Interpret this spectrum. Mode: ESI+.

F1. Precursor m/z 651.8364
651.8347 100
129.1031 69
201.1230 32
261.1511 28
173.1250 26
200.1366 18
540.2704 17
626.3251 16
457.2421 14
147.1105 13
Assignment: By mass alone: 129.1031 C6H13N2O+. Elutes at 3.5 min.

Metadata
Source: Homo sapiens
MS platform: maXis
Study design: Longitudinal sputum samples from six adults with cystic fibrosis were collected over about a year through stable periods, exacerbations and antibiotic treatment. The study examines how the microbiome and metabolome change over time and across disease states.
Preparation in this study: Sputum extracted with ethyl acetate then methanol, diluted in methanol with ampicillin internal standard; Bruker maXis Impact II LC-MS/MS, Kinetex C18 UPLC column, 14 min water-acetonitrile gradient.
Material: sputum
Clinical group: cystic fibrosis
Method: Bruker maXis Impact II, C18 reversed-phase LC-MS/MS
Extract: ethyl acetate and methanol
Title: Longitudinal CF Sputum Samples
